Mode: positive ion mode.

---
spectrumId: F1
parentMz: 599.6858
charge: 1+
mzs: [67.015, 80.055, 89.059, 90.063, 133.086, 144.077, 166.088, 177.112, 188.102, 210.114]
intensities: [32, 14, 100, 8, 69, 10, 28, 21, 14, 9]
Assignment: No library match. No confident formula. RT 758 s.

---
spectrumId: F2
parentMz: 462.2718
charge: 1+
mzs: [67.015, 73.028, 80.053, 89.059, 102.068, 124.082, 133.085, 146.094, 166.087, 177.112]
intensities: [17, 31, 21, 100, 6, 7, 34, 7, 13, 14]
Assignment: Tentative composition C22H40NO9+. The call may need more than this one scan. (p = 0.53). RT 761 s.

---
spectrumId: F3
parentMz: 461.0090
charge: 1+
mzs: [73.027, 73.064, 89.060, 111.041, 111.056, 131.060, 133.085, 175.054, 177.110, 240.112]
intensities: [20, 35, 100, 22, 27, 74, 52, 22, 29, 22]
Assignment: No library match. No confident formula. RT 757 s.

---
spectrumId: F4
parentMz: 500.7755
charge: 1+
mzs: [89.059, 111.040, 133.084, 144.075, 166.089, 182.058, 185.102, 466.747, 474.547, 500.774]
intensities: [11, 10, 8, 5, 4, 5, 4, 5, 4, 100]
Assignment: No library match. No confident formula. RT 767 s.

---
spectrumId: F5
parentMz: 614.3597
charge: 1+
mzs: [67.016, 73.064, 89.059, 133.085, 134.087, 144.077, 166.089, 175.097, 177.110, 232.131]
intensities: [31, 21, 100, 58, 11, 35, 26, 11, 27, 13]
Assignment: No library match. No confident formula. RT 762 s.

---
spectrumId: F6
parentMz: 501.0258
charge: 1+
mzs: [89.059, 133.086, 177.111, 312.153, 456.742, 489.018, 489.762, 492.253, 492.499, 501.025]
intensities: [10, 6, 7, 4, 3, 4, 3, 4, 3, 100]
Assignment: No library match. No confident formula. RT 767 s.

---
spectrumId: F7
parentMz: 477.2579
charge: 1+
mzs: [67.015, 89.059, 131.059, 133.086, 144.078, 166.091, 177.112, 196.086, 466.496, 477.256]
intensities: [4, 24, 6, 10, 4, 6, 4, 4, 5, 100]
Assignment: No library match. No confident formula. RT 761 s.

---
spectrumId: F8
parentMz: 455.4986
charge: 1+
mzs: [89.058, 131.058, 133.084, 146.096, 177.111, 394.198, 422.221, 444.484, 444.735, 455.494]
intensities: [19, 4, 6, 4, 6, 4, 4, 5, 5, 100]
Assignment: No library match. No confident formula. RT 754 s.

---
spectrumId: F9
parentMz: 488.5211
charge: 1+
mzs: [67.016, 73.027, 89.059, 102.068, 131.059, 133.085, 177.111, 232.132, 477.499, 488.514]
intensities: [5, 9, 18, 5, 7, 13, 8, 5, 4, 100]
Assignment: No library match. No confident formula. RT 764 s.

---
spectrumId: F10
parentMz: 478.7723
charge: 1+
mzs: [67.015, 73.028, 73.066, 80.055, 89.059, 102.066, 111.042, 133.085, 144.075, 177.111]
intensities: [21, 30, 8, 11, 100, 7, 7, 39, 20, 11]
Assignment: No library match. No confident formula. RT 763 s.

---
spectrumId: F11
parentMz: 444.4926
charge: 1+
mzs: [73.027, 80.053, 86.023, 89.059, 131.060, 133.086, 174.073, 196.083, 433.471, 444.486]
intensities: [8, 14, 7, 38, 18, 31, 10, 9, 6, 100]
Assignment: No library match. No confident formula. RT 752 s.

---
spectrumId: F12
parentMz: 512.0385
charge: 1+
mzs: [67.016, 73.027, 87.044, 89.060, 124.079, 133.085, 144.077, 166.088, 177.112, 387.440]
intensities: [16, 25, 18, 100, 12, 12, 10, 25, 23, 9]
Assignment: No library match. No confident formula. RT 771 s.

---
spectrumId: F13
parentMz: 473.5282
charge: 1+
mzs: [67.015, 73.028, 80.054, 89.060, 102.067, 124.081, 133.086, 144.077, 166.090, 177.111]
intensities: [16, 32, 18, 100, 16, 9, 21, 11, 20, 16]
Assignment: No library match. No confident formula. RT 763 s.

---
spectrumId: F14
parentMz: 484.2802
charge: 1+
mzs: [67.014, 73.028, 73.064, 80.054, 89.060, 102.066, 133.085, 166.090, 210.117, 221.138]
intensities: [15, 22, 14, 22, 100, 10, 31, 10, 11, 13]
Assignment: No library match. No confident formula. RT 765 s.

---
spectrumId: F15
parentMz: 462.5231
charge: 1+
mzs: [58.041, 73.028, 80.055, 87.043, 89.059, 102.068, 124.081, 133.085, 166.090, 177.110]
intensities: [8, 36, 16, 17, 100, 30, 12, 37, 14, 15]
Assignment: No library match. No confident formula. RT 761 s.

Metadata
Sample origin: Mus musculus
Instrument: 6545 Q-TOF LC/MS
Study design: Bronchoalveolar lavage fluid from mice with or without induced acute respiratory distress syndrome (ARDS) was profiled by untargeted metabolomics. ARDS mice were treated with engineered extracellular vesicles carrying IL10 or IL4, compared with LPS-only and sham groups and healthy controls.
Run details: material: bronchoalveolar lavage fluid; treatment: LPS ARDS plus IL10 engineered EVs; latitude and longitude as deposited: 40.00 N, 83.02 W; health: ARDS model; extract: chloroform-methanol-water (1:3:1)
Study: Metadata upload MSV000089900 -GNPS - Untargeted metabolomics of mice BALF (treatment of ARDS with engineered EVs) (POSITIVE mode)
